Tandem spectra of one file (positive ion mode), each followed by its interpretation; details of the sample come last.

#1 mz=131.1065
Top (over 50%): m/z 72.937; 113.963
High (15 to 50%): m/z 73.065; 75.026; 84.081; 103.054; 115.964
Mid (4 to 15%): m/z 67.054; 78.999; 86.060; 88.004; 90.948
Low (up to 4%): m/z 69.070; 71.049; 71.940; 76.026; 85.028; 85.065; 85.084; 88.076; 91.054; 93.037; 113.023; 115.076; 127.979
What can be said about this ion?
Small ions: 86.060 C4H8NO+, 84.081 C5H10N+, 73.065 C4H9O+. Elutes at 3.7 min.

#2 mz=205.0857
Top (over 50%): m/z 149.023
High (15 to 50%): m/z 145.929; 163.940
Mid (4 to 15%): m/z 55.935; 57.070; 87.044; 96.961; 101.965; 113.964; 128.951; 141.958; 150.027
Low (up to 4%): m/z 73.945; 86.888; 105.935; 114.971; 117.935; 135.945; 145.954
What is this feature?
[M+H-H2O]+ of C12H14O4; a weak lead is Monobutyl phthalate, CCCCOC(=O)c1ccccc1C(=O)O or something close to it. (p = 0.67). Elutes at 3.8 min.
Candidates for C12H14O4 [M+H-H2O]+, with the chance of each: Monobutyl phthalate, CCCCOC(=O)c1ccccc1C(=O)O (27%); something else (73%)
Assigned peaks: m/z 57.070 C4H9+; m/z 87.044 C4H7O2+; m/z 149.023 C8H5O3+

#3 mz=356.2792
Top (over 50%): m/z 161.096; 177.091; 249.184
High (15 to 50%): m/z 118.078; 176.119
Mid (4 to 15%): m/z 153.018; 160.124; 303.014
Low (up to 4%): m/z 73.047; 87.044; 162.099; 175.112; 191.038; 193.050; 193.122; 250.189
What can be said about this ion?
[M+NH4]+ of C20H34O4; best candidate, uncertain: 1,4-bis(2-tert-butylperoxypropan-2-yl)benzene, CC(C)(C)OOC(C)(C)c1ccc(C(C)(C)OOC(C)(C)C)cc1. (p = 0.57). Elutes at 3.8 min.
Candidates for C20H34O4 [M+NH4]+, with the chance of each: 1,4-bis(2-tert-butylperoxypropan-2-yl)benzene, CC(C)(C)OOC(C)(C)c1ccc(C(C)(C)OOC(C)(C)C)cc1 (57%); something else (43%)
Assigned peaks: m/z 118.078 C9H10+•; m/z 161.096 C11H13O+; m/z 176.119 C12H16O+•; m/z 177.091 C11H13O2+

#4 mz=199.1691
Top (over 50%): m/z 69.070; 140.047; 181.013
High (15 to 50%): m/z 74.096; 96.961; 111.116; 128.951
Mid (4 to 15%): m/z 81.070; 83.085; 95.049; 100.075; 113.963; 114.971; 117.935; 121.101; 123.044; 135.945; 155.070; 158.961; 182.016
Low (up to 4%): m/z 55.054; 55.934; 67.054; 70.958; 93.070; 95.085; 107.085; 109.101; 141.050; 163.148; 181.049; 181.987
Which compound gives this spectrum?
Likely formula C12H22O2 ([M+H]+, ion C12H23O2+). Much of the strong signal is not assigned to this ion. Elutes at 3.8 min.

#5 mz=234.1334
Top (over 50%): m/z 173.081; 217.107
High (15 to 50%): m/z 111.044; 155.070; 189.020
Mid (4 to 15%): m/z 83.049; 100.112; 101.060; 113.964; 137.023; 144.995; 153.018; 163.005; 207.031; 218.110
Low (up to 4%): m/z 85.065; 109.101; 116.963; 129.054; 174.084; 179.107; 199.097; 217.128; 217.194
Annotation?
[M+NH4]+ of C10H16O5; best candidate, uncertain: Lactone G (AA-DEG), O=C1CCCCC(=O)OCCOCCO1. (p = 0.52). Elutes at 3.8 min.
Candidates for C10H16O5 [M+NH4]+, with the chance of each: Lactone G (AA-DEG), O=C1CCCCC(=O)OCCOCCO1 (52%); something else (48%)
Assigned peaks: m/z 83.049 C5H7O+; m/z 101.060 C5H9O2+; m/z 111.044 C6H7O2+; m/z 155.070 C8H11O3+; m/z 173.081 C8H13O4+; m/z 217.107 C10H17O5+

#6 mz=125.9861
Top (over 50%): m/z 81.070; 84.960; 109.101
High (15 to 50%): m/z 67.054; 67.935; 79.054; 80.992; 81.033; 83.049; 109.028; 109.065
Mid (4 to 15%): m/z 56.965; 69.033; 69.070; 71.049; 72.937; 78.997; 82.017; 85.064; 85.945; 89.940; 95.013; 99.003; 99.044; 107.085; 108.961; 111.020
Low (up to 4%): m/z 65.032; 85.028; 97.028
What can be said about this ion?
No confident match or formula. Elutes at 3.8 min.

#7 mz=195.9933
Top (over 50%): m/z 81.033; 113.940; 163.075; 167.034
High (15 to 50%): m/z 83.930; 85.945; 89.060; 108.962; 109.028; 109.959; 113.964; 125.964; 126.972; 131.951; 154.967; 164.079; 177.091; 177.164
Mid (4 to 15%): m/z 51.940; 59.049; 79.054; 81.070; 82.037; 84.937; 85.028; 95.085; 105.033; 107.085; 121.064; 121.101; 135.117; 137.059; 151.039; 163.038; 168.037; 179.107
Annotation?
No annotation. Elutes at 3.8 min.

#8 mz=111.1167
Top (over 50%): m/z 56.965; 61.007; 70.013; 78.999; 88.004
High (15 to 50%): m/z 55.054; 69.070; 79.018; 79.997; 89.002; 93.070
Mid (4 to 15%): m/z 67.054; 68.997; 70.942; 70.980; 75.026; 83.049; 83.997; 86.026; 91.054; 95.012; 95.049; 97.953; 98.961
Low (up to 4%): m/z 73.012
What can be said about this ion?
Best ion formula, uncertain: C8H15+. May be an in-source fragment. Much of the strong signal is not assigned to this ion. Elutes at 3.8 min.

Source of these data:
Listed for the study as a whole: Aspergillaceae sp., Meruliaceae sp.
MS platform: Q Exactive Plus
Extract: 50/50 methanol/water
Material: unwetted wood shavings
Title: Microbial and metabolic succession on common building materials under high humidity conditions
Keywords: metabolomics, built environment, wood
